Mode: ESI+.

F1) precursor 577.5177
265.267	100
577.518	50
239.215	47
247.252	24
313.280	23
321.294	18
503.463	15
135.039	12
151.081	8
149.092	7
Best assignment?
Composition C37H69O4+; not identified further. A better scan would help confirm this. Some main peaks are unassigned, so the spectrum may be mixed. RT 1687 s.

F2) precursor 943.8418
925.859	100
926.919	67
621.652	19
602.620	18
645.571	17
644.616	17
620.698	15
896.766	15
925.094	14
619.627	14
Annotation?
Best ion formula, uncertain: C59H111N2O6+. Another ion of the same compound would help confirm this. RT 1692 s.

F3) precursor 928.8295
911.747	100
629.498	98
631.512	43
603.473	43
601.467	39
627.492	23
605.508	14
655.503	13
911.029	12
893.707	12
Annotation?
Composition C59H110NO6+; not identified further. A better scan would help confirm this. Some main peaks are unassigned, so the spectrum may be mixed. RT 1693 s.

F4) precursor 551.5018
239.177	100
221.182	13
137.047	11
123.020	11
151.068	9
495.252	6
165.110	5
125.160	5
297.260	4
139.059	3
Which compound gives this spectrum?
Composition C35H67O4+; not identified further. A better scan would help confirm this. Some main peaks are unassigned, so the spectrum may be mixed. RT 1693 s.

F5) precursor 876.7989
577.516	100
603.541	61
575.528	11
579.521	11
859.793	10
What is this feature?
Best ion formula, uncertain: C55H106NO6+. RT 1694 s.

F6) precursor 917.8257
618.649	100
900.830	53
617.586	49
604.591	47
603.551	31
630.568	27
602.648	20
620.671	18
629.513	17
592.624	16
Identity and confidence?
Best ion formula, uncertain: C57H109N2O6+. Another ion of the same compound would help confirm this. RT 1697 s.

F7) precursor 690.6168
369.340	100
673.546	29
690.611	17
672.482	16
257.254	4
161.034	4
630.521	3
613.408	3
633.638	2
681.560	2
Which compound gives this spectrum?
Best ion formula, uncertain: C47H80NO2+. A better scan would help confirm this. (p = 0.79). RT 1699 s.
Peak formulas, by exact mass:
m/z 690.611 precursor
m/z 369.340 C26H43N+•

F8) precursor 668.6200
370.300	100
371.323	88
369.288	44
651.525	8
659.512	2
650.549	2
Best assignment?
Best ion formula, uncertain: C41H82NO5+. A better scan would help confirm this. Some main peaks are unassigned, so the spectrum may be mixed. RT 1701 s.

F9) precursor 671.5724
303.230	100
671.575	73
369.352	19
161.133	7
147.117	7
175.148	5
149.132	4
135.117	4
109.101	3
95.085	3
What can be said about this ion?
A weak lead: CE 18:2, C45H76O2, [M+Na]+. (p = 0.58). RT 1703 s.
Peak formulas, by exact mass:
m/z 671.575 precursor
m/z 369.352 C27H45+
m/z 303.230 C18H32NaO2+
m/z 175.148 C13H19+
m/z 161.133 C12H17+
m/z 149.132 C11H17+
m/z 147.117 C11H15+

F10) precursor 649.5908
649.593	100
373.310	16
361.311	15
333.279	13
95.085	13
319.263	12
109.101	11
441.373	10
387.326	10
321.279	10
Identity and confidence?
Best ion formula, uncertain: C45H77O2+. (p = 0.77). RT 1706 s.
Peak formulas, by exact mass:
m/z 649.593 precursor
m/z 441.373 C30H49O2+
m/z 387.326 C26H43O2+
m/z 373.310 C25H41O2+
m/z 361.311 C24H41O2+
m/z 333.279 C22H37O2+
m/z 321.279 C21H37O2+
m/z 319.263 C21H35O2+
m/z 109.101 C8H13+
m/z 95.085 C7H11+

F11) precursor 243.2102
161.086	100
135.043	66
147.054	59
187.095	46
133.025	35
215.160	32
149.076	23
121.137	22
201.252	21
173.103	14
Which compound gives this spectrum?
Composition C18H27+; not identified further. A better scan would help confirm this. Some main peaks are unassigned, so the spectrum may be mixed. RT 1708 s.

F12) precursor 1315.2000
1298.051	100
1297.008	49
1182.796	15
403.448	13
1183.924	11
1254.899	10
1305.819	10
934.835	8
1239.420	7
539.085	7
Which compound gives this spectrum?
Composition C90H156NO4+; not identified further. Another ion of the same compound would help confirm this. Some main peaks are unassigned, so the spectrum may be mixed. RT 1713 s.

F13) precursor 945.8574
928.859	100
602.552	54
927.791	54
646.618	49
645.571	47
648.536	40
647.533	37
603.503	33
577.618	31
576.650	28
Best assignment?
Composition C59H113N2O6+; not identified further. Another ion of the same compound would help confirm this. RT 1719 s.

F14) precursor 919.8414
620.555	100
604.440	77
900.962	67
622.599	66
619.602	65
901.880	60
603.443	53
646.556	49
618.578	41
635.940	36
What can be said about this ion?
Best ion formula, uncertain: C57H111N2O6+. Another ion of the same compound would help confirm this. RT 1719 s.

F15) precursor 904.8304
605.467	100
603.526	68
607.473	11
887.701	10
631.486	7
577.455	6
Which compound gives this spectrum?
Best ion formula, uncertain: C57H110NO6+. Some main peaks are unassigned, so the spectrum may be mixed. RT 1723 s.

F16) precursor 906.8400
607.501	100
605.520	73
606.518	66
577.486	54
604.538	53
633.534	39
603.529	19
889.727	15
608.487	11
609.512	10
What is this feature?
Best ion formula, uncertain: C57H110NO6+. The selected precursor is its M+2 isotope peak. RT 1725 s.

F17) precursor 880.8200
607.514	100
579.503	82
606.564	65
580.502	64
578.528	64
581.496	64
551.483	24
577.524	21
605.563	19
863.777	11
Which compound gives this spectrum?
Best ion formula, uncertain: C55H108NO6+. The selected precursor is its M+2 isotope peak. RT 1725 s.

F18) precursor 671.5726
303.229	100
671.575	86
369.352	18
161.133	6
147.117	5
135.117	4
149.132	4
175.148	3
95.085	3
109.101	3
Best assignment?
A weak lead: CE 18:2, C45H76O2, [M+Na]+. (p = 0.58). RT 1730 s.
Peak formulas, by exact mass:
m/z 671.575 precursor
m/z 369.352 C27H45+
m/z 303.229 C18H32NaO2+
m/z 161.133 C12H17+
m/z 147.117 C11H15+

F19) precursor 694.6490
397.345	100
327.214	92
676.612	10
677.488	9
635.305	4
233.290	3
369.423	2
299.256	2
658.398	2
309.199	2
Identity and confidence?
Best ion formula, uncertain: C47H84NO2+. RT 1736 s.

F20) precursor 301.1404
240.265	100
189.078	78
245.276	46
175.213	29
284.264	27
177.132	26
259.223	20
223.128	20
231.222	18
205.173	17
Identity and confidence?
Best ion formula, uncertain: C16H22NaO4+. A better scan would help confirm this. Some main peaks are unassigned, so the spectrum may be mixed. RT 1739 s.

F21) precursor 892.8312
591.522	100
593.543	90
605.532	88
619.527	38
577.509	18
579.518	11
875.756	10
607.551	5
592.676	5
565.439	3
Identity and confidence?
Composition C56H110NO6+; not identified further. RT 1739 s.

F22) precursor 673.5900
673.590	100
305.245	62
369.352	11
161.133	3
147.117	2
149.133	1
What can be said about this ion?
C45H78NaO2+; most likely C45H78O2 as [M+Na]+. No structure assigned. Class: Steroids and steroid derivatives. (p = 0.81). RT 1743 s.
Peak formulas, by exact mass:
m/z 673.590 precursor
m/z 369.352 C27H45+
m/z 305.245 C18H34NaO2+
m/z 161.133 C12H17+

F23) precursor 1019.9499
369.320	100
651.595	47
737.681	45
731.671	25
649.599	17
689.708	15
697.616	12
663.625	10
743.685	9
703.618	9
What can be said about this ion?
Best ion formula, uncertain: C72H123O2+. A better scan would help confirm this. Some main peaks are unassigned, so the spectrum may be mixed. RT 1744 s.

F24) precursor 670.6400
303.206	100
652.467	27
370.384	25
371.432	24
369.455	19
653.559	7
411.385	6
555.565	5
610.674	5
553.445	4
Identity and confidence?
Best ion formula, uncertain: C45H82NO2+. The selected precursor is its M+2 isotope peak. RT 1746 s.

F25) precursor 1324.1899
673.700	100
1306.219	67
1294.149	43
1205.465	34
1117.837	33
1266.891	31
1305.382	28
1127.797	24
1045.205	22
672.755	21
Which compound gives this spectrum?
Best ion formula, uncertain: C90H156NaO4+. Another ion of the same compound would help confirm this. Some main peaks are unassigned, so the spectrum may be mixed. RT 1746 s.

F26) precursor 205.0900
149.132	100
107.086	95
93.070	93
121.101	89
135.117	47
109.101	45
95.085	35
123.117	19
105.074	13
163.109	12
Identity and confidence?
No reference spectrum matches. No confident formula. Low-mass fragments fit 123.117 C9H15+, 109.101 C8H13+, 95.085 C7H11+. RT 1747 s.

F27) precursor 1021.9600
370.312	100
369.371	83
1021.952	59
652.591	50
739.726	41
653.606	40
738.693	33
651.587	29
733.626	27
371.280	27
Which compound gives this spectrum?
Best ion formula, uncertain: C72H123O2+. The selected precursor is its M+2 isotope peak. RT 1748 s.

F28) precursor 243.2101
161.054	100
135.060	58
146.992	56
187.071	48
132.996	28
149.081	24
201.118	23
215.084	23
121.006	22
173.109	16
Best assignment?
Composition C18H27+; not identified further. A better scan would help confirm this. Some main peaks are unassigned, so the spectrum may be mixed. RT 1749 s.

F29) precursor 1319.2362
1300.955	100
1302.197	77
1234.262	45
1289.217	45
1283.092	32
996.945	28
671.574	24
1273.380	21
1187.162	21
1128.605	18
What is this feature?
Best ion formula, uncertain: C90H160NO4+. Another ion of the same compound would help confirm this. RT 1753 s.

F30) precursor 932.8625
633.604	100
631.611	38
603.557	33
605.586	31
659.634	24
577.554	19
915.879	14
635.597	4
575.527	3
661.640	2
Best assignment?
Best ion formula, uncertain: C59H114NO6+. (p = 0.79). RT 1756 s.
Peak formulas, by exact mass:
m/z 659.634 C44H83O3+
m/z 605.586 C40H77O3+
m/z 603.557 C36H75O6+
m/z 577.554 C38H73O3+

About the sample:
Source: Homo sapiens
Acquired on: LTQ Velos ETD
Study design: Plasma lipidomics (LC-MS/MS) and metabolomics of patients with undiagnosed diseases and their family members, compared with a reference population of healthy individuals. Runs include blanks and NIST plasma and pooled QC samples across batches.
Run details: material: blood plasma; method: LC-MS/MS lipidomics, positive mode; clinical group: undiagnosed disease network participant (proband or relative)
Title: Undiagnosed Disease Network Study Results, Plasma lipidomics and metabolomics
